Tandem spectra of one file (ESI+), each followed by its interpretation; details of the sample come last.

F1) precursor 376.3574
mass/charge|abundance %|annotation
67.0539|8|C5H7+
69.0695|25|C5H9+
81.0695|11|C6H9+
83.0851|6|C6H11+
84.0804|12|C5H10N+
86.0960|100|C5H12N+
95.0852|11|C7H11+
97.1008|4|
109.1008|6|C8H13+
112.0753|56|C6H10NO+
154.1223|5|C9H16NO+
376.3574|90|C25H46NO+ precursor
-> Tentatively the lipid FA 20:2 amide of piperidine (C25H45NO, [M+H]+). (p = 0.63). Retention 1042 s.

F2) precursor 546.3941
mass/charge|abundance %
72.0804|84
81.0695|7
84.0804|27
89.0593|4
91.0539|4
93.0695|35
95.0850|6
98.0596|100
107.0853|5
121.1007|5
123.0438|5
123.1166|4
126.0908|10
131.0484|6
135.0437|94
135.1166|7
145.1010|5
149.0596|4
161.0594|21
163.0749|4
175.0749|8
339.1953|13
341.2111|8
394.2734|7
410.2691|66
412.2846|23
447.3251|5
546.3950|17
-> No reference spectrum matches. Formula candidates: C36H52NO3+, score 0.75. If C36H52NO3+: assigned ions: 447.3251 C31H43O2+, 412.2846 C26H38NO3+, 410.2691 C26H36NO3+, 394.2734 C26H36NO2+, 341.2111 C22H29O3+, 339.1953 C22H27O3+, 175.0749 C11H11O2+, 161.0594 C10H9O2+, 149.0596 C9H9O2+, 145.1010 C11H13+, 135.1166 C10H15+, 135.0437 C8H7O2+, 131.0484 C9H7O+, 126.0908 C7H12NO+, 123.1166 C9H15+, 123.0438 C7H7O2+, 121.1007 C9H13+, 107.0853 C8H11+, 98.0596 C5H8NO+, 95.0850 C7H11+, 93.0695 C7H9+, 84.0804 C5H10N+, 81.0695 C6H9+, 72.0804 C4H10N+. Retention 1042 s.

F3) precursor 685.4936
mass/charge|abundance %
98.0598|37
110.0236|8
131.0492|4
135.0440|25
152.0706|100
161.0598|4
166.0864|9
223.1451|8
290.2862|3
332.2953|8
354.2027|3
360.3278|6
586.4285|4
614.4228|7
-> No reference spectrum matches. No formula scored well. Small ions: 166.0864 C9H12NO2+, 152.0706 C8H10NO2+, 110.0236 C5H4NO2+, 98.0598 C5H8NO+. Retention 1046 s.

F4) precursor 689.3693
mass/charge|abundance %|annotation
89.0591|8|
133.0855|5|
459.2173|10|
460.2238|13|C27H30N3O4+
519.2355|5|
545.2537|3|
560.2772|26|
561.2843|6|C35H37N4O3+
588.2810|3|
591.2603|6|C35H35N4O5+ (C7H14 lost)
592.2839|3|
605.2742|9|C36H37N4O5+ (C6H12 lost)
620.1827|4|
620.2976|100|C37H40N4O5+•
629.3442|7|
661.3369|3|
682.2890|3|
689.3672|18|C42H49N4O5+ precursor
-> Best ion formula, uncertain: C42H49N4O5+. (p = 0.50). Retention 1047 s.

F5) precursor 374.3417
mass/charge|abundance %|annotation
67.0542|9|C5H7+
69.0698|41|C5H9+
71.0855|4|C5H11+
81.0698|17|C6H9+
83.0856|7|C6H11+
84.0807|24|C5H10N+
86.0963|77|C5H12N+
95.0855|14|C7H11+
107.0492|31|C7H7O+
107.0854|5|C8H11+
109.1010|5|C8H13+
110.0966|5|C7H12N+
112.0757|100|C6H10NO+
135.1176|6|C10H15+
145.1020|4|C11H13+
151.1000|10|
152.1077|6|C9H14NO+
374.3429|33|C25H44NO+ precursor
-> Ion C25H44NO+, likely [M+H]+ of C25H43NO; structure open. Likely class: Piperidines. (p = 0.94). Retention 1047 s.

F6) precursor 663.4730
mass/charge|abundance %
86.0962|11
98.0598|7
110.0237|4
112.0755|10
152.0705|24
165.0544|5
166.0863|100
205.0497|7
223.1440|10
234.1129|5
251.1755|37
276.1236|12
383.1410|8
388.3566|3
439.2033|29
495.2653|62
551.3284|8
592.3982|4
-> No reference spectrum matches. No formula scored well. Small ions: 152.0705 C8H10NO2+, 112.0755 C6H10NO+, 98.0598 C5H8NO+, 86.0962 C5H12N+. Retention 1047 s.

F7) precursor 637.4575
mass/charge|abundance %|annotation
98.0599|26|C5H8NO+
110.0236|4|C5H4NO2+
152.0705|100|C8H10NO2+
165.0546|7|C9H9O3+
166.0864|14|C9H12NO2+
205.0496|21|C11H9O4+
223.1444|34|C12H19N2O2+
234.1126|24|C13H16NO3+
251.1755|3|
276.1233|35|C15H18NO4+
362.3412|13|C24H44NO+
386.3418|12|C26H44NO+
439.3202|7|C29H43O3+
467.3145|9|C30H43O4+
538.3876|5|C34H52NO4+ (C5H9NO lost)
566.3826|21|C35H52NO5+ (C4H9N lost)
-> Best ion formula, uncertain: C39H61N2O5+. (p = 0.51). Retention 1050 s.

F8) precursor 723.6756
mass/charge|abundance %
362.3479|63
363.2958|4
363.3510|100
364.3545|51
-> Best ion formula, uncertain: C48H87N2O2+. This ion alone may not settle the call. Retention 1050 s.

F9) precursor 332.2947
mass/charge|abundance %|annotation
67.0507|6|
67.0545|25|C5H7+
69.0703|12|C5H9+
70.0654|29|C4H8N+
72.0810|89|C4H10N+
79.0545|8|C6H7+
81.0339|8|C5H5O+
81.0702|28|C6H9+
83.0855|5|C6H11+
89.1235|4|
91.0547|28|C7H7+
93.0702|12|C7H9+
95.0860|19|C7H11+
98.0606|100|C5H8NO+
107.0859|8|C8H11+
109.1017|11|C8H13+
119.0858|5|C9H11+
121.1017|7|C9H13+
124.0761|5|C7H10NO+
135.1173|6|C10H15+
140.1078|10|C8H14NO+
150.0922|4|C9H12NO+
152.1078|7|C9H14NO+
154.1232|5|C9H16NO+
215.7962|4|
332.2971|23|C22H38NO+ precursor
-> Ion C22H38NO+, likely [M+H]+ of C22H37NO; structure open. (p = 0.94). Retention 1054 s.

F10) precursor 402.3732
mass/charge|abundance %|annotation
67.0539|5|C5H7+
69.0695|25|C5H9+
72.0805|6|C4H10N+
81.0695|7|C6H9+
84.0804|26|C5H10N+
86.0960|100|C5H12N+
95.0852|7|C7H11+
98.0597|6|C5H8NO+
109.1008|4|C8H13+
112.0753|92|C6H10NO+
154.1224|8|C9H16NO+
168.1382|6|C10H18NO+
182.1538|3|
402.3737|12|C27H48NO+ precursor
-> Tentatively the lipid FA 22:3 amide of piperidine (C27H47NO, [M+H]+). (p = 0.57). Retention 1059 s.

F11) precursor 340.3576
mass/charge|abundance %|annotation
60.0443|8|C2H6NO+
69.0698|10|C5H9+
71.0853|9|C5H11+
74.0599|19|C3H8NO+
75.9303|5|
81.0700|9|C6H9+
83.0859|6|C6H11+
85.1009|6|C6H13+
88.0755|65|C4H10NO+
102.0913|46|C5H12NO+
115.9637|6|
116.1074|13|C6H14NO+
340.3583|100|C22H46NO+ precursor
-> Tentatively Docosanamide, CCCCCCCCCCCCCCCCCCCCCC(N)=O or a related isomer (C22H45NO, [M+H]+). Likely class: Fatty Acyls. (p = 0.66). Retention 1065 s.
Candidates for C22H45NO [M+H]+, with the chance of each: Docosanamide, CCCCCCCCCCCCCCCCCCCCCC(N)=O, p=0.66; amylamine-C17:0, CCCCCCCCCCCCCCCCC(=O)NCCCCC, p=0.04; not listed, p=0.30

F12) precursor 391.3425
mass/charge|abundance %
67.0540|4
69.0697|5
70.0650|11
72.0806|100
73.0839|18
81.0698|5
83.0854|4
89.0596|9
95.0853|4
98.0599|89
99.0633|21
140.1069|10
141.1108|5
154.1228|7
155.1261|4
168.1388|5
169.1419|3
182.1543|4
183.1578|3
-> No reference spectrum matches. No formula scored well. Small ions: 168.1388 C10H18NO+, 154.1228 C9H16NO+, 140.1069 C8H14NO+, 98.0599 C5H8NO+, 89.0596 C4H9O2+, 81.0698 C6H9+, 72.0806 C4H10N+, 70.0650 C4H8N+, 69.0697 C5H9+. Retention 1066 s.

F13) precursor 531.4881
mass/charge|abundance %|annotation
72.0806|100|C4H10N+
75.0106|4|
75.0295|5|
93.8683|4|
124.1030|4|
137.1127|5|
205.9742|5|
389.3399|5|C26H45O2+
432.4218|58|
460.4156|44|C30H54NO2+ (C4H9N lost)
531.4887|26|C34H63N2O2+ precursor
-> Best ion formula, uncertain: C34H63N2O2+. (p = 0.58). Retention 1066 s.

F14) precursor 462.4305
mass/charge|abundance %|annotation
70.0649|4|C4H8N+
72.0806|100|C4H10N+
98.0598|27|C5H8NO+
140.1069|3|
462.4321|27|C30H56NO2+ precursor
-> Tentatively the lipid FA 26:2;O amide of pyrrolidine (C30H55NO2, [M+H]+). (p = 0.71). Retention 1068 s.

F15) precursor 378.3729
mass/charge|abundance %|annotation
69.0698|17|C5H9+
84.0807|8|C5H10N+
86.0963|100|C5H12N+
112.0756|54|C6H10NO+
154.1227|10|C9H16NO+
168.1385|7|C10H18NO+
182.1541|6|C11H20NO+
196.1697|4|C12H22NO+
378.3730|86|C25H48NO+ precursor
-> Ion C25H48NO+, likely [M+H]+ of C25H47NO; structure open. Likely class: Piperidines. (p = 0.99). Retention 1072 s.

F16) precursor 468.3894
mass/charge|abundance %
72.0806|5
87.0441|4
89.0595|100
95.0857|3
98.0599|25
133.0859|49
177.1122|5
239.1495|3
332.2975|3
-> Best ion formula, uncertain: C24H54NO7+. Likely class: Organooxygen compounds. (p = 0.77). Retention 1080 s.

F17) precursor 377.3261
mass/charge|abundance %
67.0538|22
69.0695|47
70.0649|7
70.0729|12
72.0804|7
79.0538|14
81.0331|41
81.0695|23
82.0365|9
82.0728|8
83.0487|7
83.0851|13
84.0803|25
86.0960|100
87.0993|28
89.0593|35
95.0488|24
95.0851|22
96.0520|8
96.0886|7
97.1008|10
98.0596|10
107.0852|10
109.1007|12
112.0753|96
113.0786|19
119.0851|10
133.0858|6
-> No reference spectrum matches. No formula scored well. Small ions: 133.0858 C6H13O3+, 119.0851 C9H11+, 112.0753 C6H10NO+, 109.1007 C8H13+, 107.0852 C8H11+, 97.1008 C7H13+, 95.0851 C7H11+, 95.0488 C6H7O+, 89.0593 C4H9O2+, 86.0960 C5H12N+, 84.0803 C5H10N+, 83.0851 C6H11+, 83.0487 C5H7O+, 81.0695 C6H9+, 81.0331 C5H5O+, 79.0538 C6H7+, 72.0804 C4H10N+, 70.0649 C4H8N+, 69.0695 C5H9+, 67.0538 C5H7+. Commonly read as 89.0593 (polyethylene glycol unit), 86.0960 (leucine or isoleucine immonium), 84.0803 (lysine or pipecolate immonium), though other structures fit. Retention 1082 s.

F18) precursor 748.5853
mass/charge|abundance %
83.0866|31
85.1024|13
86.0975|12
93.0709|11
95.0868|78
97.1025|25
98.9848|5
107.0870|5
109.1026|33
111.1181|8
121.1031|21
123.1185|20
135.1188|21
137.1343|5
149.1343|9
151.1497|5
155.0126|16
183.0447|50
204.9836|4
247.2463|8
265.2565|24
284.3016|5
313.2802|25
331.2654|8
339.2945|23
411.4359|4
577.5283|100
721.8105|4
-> The ion is C41H83NO8P+. Retention 1086 s.

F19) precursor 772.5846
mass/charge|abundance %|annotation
93.0697|20|C7H9+
95.0853|75|C7H11+
97.1012|19|C7H13+
107.0853|17|C8H11+
109.1010|44|C8H13+
111.1167|9|C8H15+
121.1012|24|C9H13+
123.1168|21|C9H15+
133.1013|10|C10H13+
135.1169|21|C10H15+
137.1315|8|C10H17+
147.1177|10|
147.1693|7|
149.1329|10|C11H17+
151.1472|8|C11H19+
155.0105|24|C3H8O5P+
175.1487|10|C13H19+
183.0419|60|C5H12O5P+
263.2375|15|C18H31O+
265.2528|24|C18H33O+
337.2716|19|
339.2895|33|C21H39O3+
341.3056|10|C21H41O3+
445.8910|9|
466.6804|12|
528.5825|8|
550.7540|9|
601.5195|100|C39H69O4+
-> Ion C43H83NO8P+, likely [M+NH4]+ of C43H79O8P; structure open. Likely class: Glycerophospholipids. (p = 0.83). Retention 1086 s.

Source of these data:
Source: Piper
Acquired on: Orbitrap ID-X
Preparation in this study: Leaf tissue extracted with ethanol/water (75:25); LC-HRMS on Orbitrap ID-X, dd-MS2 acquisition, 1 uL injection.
Run details: method: LC-HRMS Orbitrap ID-X, dd-MS2, 1 uL injection; material: leaf; extract: ethanol/water 75:25
Title: Piper Plants LC-HRMS Screening
